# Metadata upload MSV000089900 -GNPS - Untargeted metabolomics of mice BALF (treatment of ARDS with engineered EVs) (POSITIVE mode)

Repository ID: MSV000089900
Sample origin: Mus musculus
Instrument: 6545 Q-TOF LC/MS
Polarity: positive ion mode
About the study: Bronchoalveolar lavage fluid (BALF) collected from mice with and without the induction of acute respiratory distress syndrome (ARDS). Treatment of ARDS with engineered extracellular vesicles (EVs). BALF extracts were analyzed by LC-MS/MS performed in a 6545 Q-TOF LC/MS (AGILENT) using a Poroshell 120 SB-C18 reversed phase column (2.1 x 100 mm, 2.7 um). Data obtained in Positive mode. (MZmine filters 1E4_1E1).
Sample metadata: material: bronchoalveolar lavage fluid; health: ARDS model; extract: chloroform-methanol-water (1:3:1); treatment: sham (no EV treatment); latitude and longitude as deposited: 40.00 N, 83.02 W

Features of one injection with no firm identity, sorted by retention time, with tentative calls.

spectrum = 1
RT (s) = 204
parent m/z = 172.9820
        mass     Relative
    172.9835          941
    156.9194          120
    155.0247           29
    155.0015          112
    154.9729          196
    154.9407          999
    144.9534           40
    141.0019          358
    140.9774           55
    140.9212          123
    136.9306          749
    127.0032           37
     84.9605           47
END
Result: Reads as inorganic or metal-containing ion.

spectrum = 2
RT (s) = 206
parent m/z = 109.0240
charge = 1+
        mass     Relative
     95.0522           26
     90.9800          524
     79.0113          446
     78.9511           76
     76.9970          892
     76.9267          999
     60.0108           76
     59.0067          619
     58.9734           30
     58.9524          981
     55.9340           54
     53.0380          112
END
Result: Losses from the precursor: CH4O to 76.9970.

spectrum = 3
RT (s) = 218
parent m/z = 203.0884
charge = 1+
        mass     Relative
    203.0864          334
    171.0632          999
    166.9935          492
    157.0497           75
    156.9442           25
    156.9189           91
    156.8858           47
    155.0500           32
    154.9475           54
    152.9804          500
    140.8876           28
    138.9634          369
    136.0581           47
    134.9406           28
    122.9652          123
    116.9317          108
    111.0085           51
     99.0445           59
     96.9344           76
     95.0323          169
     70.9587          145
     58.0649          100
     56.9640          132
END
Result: Unassigned.

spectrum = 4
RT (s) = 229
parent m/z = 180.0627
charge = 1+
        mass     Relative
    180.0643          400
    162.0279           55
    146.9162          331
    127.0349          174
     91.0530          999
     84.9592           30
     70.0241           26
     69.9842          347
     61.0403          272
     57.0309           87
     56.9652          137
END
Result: Tentative composition C7H11NNaO3+. Another ion of the same compound would help confirm this.

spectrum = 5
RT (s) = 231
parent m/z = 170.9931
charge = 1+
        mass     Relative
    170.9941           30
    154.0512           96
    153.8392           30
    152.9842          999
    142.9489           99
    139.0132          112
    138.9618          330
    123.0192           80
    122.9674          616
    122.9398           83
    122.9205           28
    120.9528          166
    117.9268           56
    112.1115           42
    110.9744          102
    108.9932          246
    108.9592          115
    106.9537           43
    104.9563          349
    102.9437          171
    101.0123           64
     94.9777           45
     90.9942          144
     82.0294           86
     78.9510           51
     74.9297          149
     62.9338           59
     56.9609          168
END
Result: Reads as inorganic or metal-containing ion. A better scan would help confirm this.

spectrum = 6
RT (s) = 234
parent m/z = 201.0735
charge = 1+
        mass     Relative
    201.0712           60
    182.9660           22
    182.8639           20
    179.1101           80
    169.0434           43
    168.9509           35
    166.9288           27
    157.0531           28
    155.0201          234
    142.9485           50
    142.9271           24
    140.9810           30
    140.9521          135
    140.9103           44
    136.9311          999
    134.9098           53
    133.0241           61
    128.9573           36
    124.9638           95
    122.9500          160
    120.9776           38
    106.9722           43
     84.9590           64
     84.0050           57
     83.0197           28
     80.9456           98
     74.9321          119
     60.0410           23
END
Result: Reads as inorganic or metal-containing ion. A better scan would help confirm this.

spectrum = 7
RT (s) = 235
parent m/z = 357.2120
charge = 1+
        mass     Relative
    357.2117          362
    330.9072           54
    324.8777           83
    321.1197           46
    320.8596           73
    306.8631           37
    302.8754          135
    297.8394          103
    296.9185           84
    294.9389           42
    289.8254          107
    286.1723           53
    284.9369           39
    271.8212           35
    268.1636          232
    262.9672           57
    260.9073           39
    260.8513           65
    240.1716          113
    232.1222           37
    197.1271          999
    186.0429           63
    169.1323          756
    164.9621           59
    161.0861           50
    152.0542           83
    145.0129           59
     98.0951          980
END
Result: Fragments: 268.1636 C13H22N3O3+, 197.1271 C10H17N2O2+, 169.1323 C9H17N2O+, 152.0542 C4H10NO5+, 98.0951 C6H12N+. Tentative composition C16H29N4O5+.
Candidates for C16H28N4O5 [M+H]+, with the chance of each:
  CC(NC(=O)C(C)NC(=O)C(NC(=O)C1CCCN1)C(C)C)C(=O)O (in silico), p=11%
  none of these, p=89%

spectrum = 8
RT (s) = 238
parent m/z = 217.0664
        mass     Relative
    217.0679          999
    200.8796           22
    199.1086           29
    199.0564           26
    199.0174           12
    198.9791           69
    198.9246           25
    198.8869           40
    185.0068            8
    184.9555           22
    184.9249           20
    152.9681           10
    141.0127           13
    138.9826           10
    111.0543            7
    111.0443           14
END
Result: Losses from the precursor: H2O to 199.0564.

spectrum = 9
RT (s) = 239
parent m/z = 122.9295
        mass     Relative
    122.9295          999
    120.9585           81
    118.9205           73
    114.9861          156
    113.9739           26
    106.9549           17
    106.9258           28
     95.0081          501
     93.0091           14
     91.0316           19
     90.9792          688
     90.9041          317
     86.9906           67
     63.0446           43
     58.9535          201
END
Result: Reads as inorganic or metal-containing ion.

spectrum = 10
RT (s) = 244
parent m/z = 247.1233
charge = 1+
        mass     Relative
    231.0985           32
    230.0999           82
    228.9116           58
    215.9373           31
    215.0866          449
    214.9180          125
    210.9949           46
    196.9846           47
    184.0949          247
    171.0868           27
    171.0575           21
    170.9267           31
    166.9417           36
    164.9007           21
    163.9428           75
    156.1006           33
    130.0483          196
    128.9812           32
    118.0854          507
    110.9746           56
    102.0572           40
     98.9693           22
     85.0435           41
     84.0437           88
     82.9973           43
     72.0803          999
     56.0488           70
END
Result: No confident match or formula.

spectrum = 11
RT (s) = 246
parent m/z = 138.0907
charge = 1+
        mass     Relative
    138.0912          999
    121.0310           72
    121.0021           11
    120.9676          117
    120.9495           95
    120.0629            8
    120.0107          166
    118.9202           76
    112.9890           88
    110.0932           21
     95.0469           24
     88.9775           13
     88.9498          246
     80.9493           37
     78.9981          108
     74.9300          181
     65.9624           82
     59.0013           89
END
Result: Tentative composition C8H12NO+. Another ion of the same compound would help confirm this.

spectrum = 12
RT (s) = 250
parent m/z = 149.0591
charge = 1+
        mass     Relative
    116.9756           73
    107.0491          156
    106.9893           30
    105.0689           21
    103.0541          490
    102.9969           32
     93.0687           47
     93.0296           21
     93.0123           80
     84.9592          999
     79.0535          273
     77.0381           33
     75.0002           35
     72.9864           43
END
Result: Losses from the precursor: C2H2O to 107.0491, CH2O2 to 103.0541. Peaks explained: 107.0491 C7H7O+, 103.0541 C8H7+, 93.0687 C7H9+, 79.0535 C6H7+. C9H9O2+; most likely C9H8O2 as [M+H]+. No structure assigned. Much of the strong signal is not assigned to this ion.

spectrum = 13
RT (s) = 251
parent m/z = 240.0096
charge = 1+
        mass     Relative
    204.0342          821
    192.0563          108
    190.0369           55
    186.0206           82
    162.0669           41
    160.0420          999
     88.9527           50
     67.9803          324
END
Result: Reads as metal adduct ion.

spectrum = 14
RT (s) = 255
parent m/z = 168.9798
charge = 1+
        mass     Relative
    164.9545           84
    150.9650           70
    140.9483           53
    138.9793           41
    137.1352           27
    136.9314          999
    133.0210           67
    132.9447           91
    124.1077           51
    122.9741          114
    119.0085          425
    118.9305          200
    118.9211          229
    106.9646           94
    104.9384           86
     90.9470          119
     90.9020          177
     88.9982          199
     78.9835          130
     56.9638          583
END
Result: Losses from the precursor: CH2O2 to 122.9741. Fragments: 122.9741 C2H3O4S+, 78.9835 CH3O2S+. Tentative composition C3H5O6S+. Much of the strong signal is not assigned to this ion.

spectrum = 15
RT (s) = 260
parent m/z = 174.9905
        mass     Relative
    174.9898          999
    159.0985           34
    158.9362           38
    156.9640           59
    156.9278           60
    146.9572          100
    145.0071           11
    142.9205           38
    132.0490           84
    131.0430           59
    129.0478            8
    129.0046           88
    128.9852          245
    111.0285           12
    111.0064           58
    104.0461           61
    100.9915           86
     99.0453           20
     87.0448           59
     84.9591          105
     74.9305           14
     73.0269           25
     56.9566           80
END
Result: Losses from the precursor: CH2O2 to 128.9852. Main product ions: 128.9852 C4H2ClN2O+, 111.0064 C5H3O3+. Tentative composition C5H4ClN2O3+.

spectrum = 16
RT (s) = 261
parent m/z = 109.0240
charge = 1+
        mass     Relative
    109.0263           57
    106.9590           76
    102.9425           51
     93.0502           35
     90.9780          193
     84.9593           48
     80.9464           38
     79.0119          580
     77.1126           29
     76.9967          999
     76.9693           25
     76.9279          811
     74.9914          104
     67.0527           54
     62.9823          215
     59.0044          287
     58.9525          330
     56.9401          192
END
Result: Losses from the precursor: CH4O to 76.9967, C2H6O to 62.9823.

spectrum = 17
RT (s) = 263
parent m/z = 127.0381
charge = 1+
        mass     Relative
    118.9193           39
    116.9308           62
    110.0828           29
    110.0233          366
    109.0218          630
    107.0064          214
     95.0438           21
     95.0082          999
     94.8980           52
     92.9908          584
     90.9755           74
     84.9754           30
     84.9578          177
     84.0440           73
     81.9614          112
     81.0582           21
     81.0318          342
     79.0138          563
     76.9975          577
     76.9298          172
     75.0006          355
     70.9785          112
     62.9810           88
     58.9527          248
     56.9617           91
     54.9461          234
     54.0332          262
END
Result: Losses from the precursor: CH2O2 to 81.0318. Tentative composition C6H7O3+. This spectrum alone may not be enough to confirm it. Much of the strong signal is not assigned to this ion.

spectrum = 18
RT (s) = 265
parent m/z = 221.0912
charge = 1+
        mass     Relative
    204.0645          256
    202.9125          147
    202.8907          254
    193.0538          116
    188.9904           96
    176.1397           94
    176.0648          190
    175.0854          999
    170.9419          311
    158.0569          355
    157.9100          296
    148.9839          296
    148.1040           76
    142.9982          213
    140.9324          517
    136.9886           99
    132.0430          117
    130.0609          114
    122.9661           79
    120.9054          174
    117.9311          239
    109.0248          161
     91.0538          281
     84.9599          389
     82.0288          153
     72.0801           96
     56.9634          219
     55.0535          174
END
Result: Losses from the precursor: NH3 to 204.0645, CH2O2 to 175.0854. Peaks explained: 175.0854 C10H11N2O+, 91.0538 C7H7+. C11H13N2O3+; most likely C11H12N2O3 as [M+H]+. No structure assigned. Much of the strong signal is not assigned to this ion.

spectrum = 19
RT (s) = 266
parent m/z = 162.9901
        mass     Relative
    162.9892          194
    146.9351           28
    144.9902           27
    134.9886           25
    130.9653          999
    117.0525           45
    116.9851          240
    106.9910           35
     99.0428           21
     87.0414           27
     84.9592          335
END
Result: Reads as inorganic or metal-containing ion.
